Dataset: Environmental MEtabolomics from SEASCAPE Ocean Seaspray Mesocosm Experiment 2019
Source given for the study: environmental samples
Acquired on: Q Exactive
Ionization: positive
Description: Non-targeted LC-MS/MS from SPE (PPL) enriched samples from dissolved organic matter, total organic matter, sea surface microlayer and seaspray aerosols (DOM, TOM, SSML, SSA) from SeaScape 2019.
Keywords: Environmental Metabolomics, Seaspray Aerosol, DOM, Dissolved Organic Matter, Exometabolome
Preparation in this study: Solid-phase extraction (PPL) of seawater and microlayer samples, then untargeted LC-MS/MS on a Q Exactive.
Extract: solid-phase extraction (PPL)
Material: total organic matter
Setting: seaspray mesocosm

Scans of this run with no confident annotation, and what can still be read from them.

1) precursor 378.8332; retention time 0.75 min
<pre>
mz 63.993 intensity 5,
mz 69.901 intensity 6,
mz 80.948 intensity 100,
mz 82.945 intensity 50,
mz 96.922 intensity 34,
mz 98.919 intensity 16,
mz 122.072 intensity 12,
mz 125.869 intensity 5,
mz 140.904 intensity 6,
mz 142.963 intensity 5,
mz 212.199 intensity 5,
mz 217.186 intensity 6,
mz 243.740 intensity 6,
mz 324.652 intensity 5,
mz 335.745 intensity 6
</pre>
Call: Reads as inorganic or metal-containing ion. Confidence 0.65.

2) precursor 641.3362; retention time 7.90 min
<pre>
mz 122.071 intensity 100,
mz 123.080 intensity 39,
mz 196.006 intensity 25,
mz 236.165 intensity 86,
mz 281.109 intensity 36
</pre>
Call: Composition C27H54NaO15+; not identified further. This ion alone may not settle the call.

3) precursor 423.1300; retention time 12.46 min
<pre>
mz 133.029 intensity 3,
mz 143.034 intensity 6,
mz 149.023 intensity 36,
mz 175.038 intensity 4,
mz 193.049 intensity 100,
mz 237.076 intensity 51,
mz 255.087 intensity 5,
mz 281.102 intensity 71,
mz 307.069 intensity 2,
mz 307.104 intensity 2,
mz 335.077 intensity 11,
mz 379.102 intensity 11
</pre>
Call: Ranked ion formulas (unconfirmed): C21H19N4O6+ 0.69. Top candidate: [M+H]+ of C21H18N4O6. Assuming C21H19N4O6+: main product ions: 335.077 C17H11N4O4+, 237.076 C12H13O5+, 193.049 C10H9O4+, 149.023 C8H5O3+, 143.034 C6H7O4+. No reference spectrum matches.
